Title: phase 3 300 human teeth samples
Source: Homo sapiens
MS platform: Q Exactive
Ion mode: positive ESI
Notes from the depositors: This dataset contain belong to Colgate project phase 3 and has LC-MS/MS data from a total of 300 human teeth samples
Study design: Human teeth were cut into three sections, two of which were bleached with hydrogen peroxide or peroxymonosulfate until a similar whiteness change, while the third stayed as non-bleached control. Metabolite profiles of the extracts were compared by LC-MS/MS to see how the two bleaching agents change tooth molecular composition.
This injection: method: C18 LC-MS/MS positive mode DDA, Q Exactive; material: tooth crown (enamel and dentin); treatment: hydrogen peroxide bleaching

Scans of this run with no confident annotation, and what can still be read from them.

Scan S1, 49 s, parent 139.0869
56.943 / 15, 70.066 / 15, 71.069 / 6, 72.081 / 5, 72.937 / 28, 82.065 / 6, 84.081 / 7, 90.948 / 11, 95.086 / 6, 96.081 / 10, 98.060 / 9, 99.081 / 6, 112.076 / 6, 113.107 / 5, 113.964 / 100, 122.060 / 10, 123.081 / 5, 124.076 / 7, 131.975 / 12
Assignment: Tentative composition C7H11N2O+. Some main peaks are unassigned, so the spectrum may be mixed.

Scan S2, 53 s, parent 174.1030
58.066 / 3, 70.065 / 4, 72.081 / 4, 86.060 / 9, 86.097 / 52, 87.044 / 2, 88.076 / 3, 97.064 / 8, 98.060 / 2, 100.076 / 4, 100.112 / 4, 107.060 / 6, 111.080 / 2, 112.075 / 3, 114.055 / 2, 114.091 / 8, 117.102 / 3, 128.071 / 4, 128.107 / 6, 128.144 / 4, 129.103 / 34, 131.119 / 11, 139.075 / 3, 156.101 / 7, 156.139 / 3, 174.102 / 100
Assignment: Low-mass fragments fit 107.060 C6H7N2+, 86.097 C5H12N+, 72.081 C4H10N+, 70.065 C4H8N+, 58.066 C3H8N+. Possible markers: 86.097 (leucine or isoleucine immonium).

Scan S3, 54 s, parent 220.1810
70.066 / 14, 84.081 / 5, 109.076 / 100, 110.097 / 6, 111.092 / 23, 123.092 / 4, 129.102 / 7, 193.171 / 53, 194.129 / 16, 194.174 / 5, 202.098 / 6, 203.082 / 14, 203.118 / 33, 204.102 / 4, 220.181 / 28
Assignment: Tentative composition C13H22N3+. Confidence 0.70.
Assigned peaks: m/z 220.181 precursor | m/z 193.171 C12H21N2+ (HCN lost) | m/z 123.092 C7H11N2+ (C6H11N lost) | m/z 111.092 C6H11N2+ | m/z 110.097 C7H12N+ | m/z 109.076 C6H9N2+ | m/z 84.081 C5H10N+ | m/z 70.066 C4H8N+

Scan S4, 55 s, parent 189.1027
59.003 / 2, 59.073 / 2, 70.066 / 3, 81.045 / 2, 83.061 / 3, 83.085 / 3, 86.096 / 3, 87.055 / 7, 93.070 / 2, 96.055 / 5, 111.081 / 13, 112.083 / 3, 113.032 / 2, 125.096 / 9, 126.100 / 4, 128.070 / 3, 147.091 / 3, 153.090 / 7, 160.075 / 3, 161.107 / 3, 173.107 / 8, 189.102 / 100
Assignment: Composition C11H13N2O+; not identified further.

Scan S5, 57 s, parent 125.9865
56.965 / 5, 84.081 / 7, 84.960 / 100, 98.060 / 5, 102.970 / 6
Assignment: Likely calcium adduct ion: CaC3H4NO2+. Confidence 0.65.

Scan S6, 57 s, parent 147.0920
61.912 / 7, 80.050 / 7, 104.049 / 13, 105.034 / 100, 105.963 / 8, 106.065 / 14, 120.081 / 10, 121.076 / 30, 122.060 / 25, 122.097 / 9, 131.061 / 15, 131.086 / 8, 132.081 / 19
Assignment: Tentative composition C9H11N2+. Some main peaks are unassigned, so the spectrum may be mixed.

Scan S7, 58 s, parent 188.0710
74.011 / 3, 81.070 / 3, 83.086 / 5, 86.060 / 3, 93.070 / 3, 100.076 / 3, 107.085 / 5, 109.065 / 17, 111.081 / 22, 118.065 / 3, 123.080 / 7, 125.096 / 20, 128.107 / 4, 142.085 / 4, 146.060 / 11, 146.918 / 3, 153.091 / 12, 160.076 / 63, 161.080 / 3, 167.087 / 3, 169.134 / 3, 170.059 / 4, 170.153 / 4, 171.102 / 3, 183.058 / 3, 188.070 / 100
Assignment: Tentative composition C11H10NO2+.

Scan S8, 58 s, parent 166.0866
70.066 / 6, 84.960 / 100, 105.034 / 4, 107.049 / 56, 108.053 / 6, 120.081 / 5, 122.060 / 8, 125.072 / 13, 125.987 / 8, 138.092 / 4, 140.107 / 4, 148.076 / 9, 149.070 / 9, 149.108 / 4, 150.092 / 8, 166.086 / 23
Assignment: Composition C9H12NO2+; not identified further. Some main peaks are unassigned, so the spectrum may be mixed.

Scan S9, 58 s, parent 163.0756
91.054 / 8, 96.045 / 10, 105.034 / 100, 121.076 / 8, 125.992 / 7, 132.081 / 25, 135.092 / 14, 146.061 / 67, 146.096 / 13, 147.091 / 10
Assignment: Composition C10H11O2+; not identified further. May be an in-source fragment.

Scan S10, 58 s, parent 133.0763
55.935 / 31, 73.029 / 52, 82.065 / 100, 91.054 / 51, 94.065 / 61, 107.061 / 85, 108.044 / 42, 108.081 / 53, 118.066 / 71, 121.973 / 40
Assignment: Tentative composition C8H9N2+.

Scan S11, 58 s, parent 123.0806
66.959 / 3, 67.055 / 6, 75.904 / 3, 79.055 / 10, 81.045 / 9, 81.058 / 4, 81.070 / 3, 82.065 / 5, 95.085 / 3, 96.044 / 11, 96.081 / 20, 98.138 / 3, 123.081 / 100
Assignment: Composition C8H11O+; not identified further. This scan alone may not settle the call.

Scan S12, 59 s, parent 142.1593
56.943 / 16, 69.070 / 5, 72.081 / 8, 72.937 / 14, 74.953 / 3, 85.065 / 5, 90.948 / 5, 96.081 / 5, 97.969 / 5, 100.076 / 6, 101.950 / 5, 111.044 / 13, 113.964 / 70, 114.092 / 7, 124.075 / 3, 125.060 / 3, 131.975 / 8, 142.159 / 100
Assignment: Tentative composition C9H20N+. This spectrum alone may not be enough to confirm it.

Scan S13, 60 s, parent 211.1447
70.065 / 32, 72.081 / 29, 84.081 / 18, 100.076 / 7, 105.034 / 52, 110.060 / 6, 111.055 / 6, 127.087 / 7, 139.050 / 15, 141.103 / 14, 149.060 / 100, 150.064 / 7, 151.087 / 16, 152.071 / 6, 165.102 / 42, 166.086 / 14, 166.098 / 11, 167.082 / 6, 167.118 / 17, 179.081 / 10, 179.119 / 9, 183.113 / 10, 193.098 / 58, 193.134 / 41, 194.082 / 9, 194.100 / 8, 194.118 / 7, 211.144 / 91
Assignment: Composition C11H19N2O2+; not identified further. Confidence 0.99.
Assigned peaks: m/z 211.144 precursor | m/z 194.118 C11H16NO2+ (NH3 lost) | m/z 193.134 C11H17N2O+ (H2O lost) | m/z 183.113 C9H15N2O2+ (C2H4 lost) | m/z 179.119 C10H15N2O+ (CH4O lost) | m/z 167.118 C9H15N2O+ (C2H4O lost) | m/z 167.082 C8H11N2O2+ (C3H8 lost) | m/z 166.098 C10H14O2+• | m/z 166.086 C9H12NO2+ (C2H7N lost) | m/z 165.102 C9H13N2O+ (C2H6O lost) | m/z 152.071 C8H10NO2+ (C3H9N lost) | m/z 151.087 C8H11N2O+ (C3H8O lost) | m/z 141.103 C7H13N2O+ (C4H6O lost) | m/z 139.050 C6H7N2O2+ (C5H12 lost) | m/z 127.087 C6H11N2O+ (C5H8O lost) | m/z 111.055 C5H7N2O+ | m/z 110.060 C6H8NO+ | m/z 105.034 C7H5O+ | m/z 100.076 C5H10NO+ | m/z 84.081 C5H10N+ | m/z 72.081 C4H10N+ | m/z 70.065 C4H8N+

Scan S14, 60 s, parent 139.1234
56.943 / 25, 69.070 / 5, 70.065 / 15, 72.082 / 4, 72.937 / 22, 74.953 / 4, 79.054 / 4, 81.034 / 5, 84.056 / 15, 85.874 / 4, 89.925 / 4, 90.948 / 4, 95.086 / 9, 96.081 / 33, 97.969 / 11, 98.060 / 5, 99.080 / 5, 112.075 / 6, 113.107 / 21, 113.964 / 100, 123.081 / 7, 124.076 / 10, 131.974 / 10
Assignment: Tentative composition C8H15N2+. This scan alone may not settle the call. Some main peaks are unassigned, so the spectrum may be mixed.

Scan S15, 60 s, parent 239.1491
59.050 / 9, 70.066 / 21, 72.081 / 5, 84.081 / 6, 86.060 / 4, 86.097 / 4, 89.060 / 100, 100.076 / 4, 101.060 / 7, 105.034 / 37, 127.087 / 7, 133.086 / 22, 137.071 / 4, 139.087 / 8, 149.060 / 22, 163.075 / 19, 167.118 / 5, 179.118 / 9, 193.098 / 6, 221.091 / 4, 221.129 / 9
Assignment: Low-mass fragments fit 139.087 C7H11N2O+, 133.086 C6H13O3+, 127.087 C6H11N2O+, 89.060 C4H9O2+, 84.081 C5H10N+, 72.081 C4H10N+, 70.066 C4H8N+, 59.050 C3H7O+. Possible markers: 133.086 (polyethylene glycol unit), 89.060 (polyethylene glycol unit), 70.066 (proline immonium).

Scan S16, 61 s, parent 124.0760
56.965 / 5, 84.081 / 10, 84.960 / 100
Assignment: Composition C7H10NO+; not identified further. This scan alone may not settle the call. Some main peaks are unassigned, so the spectrum may be mixed.

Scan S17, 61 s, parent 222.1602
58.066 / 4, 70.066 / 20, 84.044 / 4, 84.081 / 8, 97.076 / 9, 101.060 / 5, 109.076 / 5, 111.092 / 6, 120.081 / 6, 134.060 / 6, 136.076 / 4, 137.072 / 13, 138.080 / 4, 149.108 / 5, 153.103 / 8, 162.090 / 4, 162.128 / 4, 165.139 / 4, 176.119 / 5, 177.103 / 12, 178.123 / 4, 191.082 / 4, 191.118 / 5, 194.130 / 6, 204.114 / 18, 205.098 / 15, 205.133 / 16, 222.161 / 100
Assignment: Tentative composition C12H20N3O+. This scan alone may not settle the call. Confidence 0.81.
Assigned peaks: m/z 222.161 precursor | m/z 205.133 C12H17N2O+ (NH3 lost) | m/z 194.130 C10H16N3O+ (C2H4 lost) | m/z 191.118 C11H15N2O+ (CH5N lost) | m/z 178.123 C11H16NO+ (CH4N2 lost) | m/z 177.103 C10H13N2O+ (C2H7N lost) | m/z 176.119 C10H14N3+ (C2H6O lost) | m/z 165.139 C10H17N2+ (C2H3NO lost) | m/z 162.128 C11H16N+ (CH4N2O lost) | m/z 153.103 C8H13N2O+ (C4H7N lost) | m/z 149.108 C9H13N2+ (C3H7NO lost) | m/z 138.080 C7H10N2O+• | m/z 137.072 C7H9N2O+ (C5H11N lost) | m/z 136.076 C8H10NO+ (C4H10N2 lost) | m/z 134.060 C8H8NO+ (C4H12N2 lost) | m/z 120.081 C8H10N+ | m/z 111.092 C6H11N2+ | m/z 109.076 C6H9N2+ | m/z 97.076 C5H9N2+ | m/z 84.081 C5H10N+ | m/z 84.044 C4H6NO+ | m/z 70.066 C4H8N+ | m/z 58.066 C3H8N+

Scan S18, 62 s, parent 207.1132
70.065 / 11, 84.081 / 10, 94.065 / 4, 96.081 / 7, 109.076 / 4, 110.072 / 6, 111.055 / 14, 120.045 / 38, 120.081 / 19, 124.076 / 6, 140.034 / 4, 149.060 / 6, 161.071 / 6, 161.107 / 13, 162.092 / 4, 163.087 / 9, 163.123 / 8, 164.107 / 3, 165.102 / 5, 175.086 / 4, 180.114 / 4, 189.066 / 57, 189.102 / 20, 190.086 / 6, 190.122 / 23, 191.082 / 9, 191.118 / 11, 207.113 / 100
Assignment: Ion C11H15N2O2+, likely [M+H]+ of C11H14N2O2; structure open. Confidence 0.87.
Candidates for C11H14N2O2 [M+H]+, with the chance of each: (4-aminophenyl)-morpholin-4-ylmethanone, Nc1ccc(C(=O)N2CCOCC2)cc1: 19% | none of these: 81%
Assigned peaks: m/z 207.113 precursor | m/z 191.082 C10H11N2O2+ (CH4 lost) | m/z 190.086 C11H12NO2+ (NH3 lost) | m/z 189.102 C11H13N2O+ (H2O lost) | m/z 175.086 C10H11N2O+ (CH4O lost) | m/z 165.102 C9H13N2O+ (C2H2O lost) | m/z 164.107 C10H14NO+ (HNCO lost) | m/z 163.123 C10H15N2+ (CO2 lost) | m/z 163.087 C9H11N2O+ (C2H4O lost) | m/z 162.092 C10H12NO+ (CH3NO lost) | m/z 161.107 C10H13N2+ (CH2O2 lost) | m/z 161.071 C9H9N2O+ (C2H6O lost) | m/z 149.060 C9H9O2+ (C2H6N2 lost) | m/z 124.076 C7H10NO+ (C4H5NO lost) | m/z 120.081 C8H10N+ (C3H5NO2 lost) | m/z 120.045 C7H6NO+ (C4H9NO lost) | m/z 111.055 C5H7N2O+ (C6H8O lost) | m/z 109.076 C6H9N2+ (C5H6O2 lost) | m/z 96.081 C6H10N+ | m/z 94.065 C6H8N+ | m/z 84.081 C5H10N+ | m/z 70.065 C4H8N+

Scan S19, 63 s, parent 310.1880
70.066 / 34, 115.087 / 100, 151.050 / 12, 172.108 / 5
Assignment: Low-mass fragments fit 172.108 C7H14N3O2+, 115.087 C5H11N2O+, 70.066 C4H8N+. Possible markers: 70.066 (proline immonium). Ranked ion formulas (unconfirmed): C14H24N5O3+ (score 0.48, explains 96%).
